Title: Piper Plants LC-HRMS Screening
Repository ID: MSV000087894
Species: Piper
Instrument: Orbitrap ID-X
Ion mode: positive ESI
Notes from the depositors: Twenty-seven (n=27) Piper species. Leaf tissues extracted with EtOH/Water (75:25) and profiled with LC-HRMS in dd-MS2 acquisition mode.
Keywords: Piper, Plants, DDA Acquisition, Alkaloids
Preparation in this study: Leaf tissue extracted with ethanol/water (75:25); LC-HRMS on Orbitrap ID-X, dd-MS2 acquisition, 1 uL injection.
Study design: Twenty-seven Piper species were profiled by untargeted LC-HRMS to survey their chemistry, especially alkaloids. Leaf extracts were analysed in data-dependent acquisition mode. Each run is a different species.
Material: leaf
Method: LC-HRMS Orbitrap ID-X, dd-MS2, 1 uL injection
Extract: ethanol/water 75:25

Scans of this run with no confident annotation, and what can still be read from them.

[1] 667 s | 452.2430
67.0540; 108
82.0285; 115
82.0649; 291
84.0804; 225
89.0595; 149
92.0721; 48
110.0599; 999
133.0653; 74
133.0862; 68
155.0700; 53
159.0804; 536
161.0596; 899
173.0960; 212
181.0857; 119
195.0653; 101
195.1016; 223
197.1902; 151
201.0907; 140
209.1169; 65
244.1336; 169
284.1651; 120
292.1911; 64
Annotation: Ranked ion formulas (unconfirmed): C27H34NO5+ 0.87. Top candidate: [M+H]+ of C27H33NO5. Assuming C27H34NO5+: fragment formulas: 292.1911 C17H26NO3+, 244.1336 C15H18NO2+, 209.1169 C12H17O3+, 201.0907 C13H13O2+, 197.1902 C13H25O+, 195.1016 C11H15O3+, 195.0653 C10H11O4+, 181.0857 C10H13O3+, 173.0960 C12H13O+, 161.0596 C10H9O2+, 159.0804 C11H11O+, 155.0700 C8H11O3+, 133.0653 C9H9O+, 110.0599 C6H8NO+, 84.0804 C5H10N+, 82.0649 C5H8N+, 82.0285 C4H4NO+, 67.0540 C5H7+. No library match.

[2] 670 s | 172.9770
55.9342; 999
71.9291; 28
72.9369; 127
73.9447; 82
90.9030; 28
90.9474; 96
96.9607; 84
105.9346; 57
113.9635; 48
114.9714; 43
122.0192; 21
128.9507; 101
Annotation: Reads as inorganic or metal-containing ion.

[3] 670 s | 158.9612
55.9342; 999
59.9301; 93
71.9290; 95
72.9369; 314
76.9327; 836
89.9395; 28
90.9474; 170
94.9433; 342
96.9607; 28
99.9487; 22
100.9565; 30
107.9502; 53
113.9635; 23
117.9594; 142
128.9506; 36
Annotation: Reads as inorganic or metal-containing ion.

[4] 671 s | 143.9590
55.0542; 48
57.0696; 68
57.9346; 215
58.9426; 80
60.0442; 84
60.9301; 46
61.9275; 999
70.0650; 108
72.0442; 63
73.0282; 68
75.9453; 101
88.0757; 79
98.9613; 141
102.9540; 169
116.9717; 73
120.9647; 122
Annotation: Reads as inorganic or metal-containing ion.

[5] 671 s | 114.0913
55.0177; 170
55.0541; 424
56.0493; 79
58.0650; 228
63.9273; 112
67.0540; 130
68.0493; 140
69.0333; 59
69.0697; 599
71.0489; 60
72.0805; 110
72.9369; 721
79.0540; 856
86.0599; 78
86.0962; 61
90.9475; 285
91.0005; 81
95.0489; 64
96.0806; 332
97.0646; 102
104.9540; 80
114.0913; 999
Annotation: Likely formula C6H11NO ([M+H]+, ion C6H12NO+).
Fragment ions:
55.0177 = C3H3O+ (C3H9N lost)
55.0541 = C4H7+ (C2H5NO lost)
56.0493 = C3H6N+ (C3H6O lost)
58.0650 = C3H8N+ (C3H4O lost)
67.0540 = C5H7+ (CH5NO lost)
68.0493 = C4H6N+ (C2H6O lost)
69.0333 = C4H5O+ (C2H7N lost)
69.0697 = C5H9+ (CH3NO lost)
71.0489 = C4H7O+ (C2H5N lost)
72.0805 = C4H10N+ (C2H2O lost)
79.0540 = C6H7+ (H2O + NH3 lost)
86.0599 = C4H8NO+ (C2H4 lost)
86.0962 = C5H12N+ (CO lost)
96.0806 = C6H10N+ (H2O lost)
97.0646 = C6H9O+ (NH3 lost)
114.0913 = precursor
Ranked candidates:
Caprolactam, OC1=NCCCCC1 as [M+H]+, p=0.12
Aminocaproic acid, NCCCCCC(=O)O as [M+H-H2O]+, p=0.04
Leucine, CC(C)CC(N)C(=O)O as [M+H-H2O]+, p=0.04
3-iminohexan-2-one, CCCC(=N)C(C)=O as [M+H]+, p=0.03
something else, p=0.77

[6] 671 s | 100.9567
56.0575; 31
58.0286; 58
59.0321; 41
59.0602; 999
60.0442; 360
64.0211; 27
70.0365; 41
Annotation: No formula scored well. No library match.

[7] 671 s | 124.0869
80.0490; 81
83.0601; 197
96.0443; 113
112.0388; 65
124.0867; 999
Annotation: Ion formula C6H10N3+; adduct and structure open. This scan alone may not settle the call.
Fragment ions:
80.0490 = C5H6N+ (CH4N2 lost)
83.0601 = C4H7N2+ (C2H3N lost)
124.0867 = precursor

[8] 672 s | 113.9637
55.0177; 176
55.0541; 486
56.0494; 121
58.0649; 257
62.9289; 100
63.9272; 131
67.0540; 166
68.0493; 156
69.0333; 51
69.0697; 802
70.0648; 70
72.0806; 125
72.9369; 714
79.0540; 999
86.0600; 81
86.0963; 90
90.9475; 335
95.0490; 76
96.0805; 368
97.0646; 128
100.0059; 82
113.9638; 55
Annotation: No formula scored well. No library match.
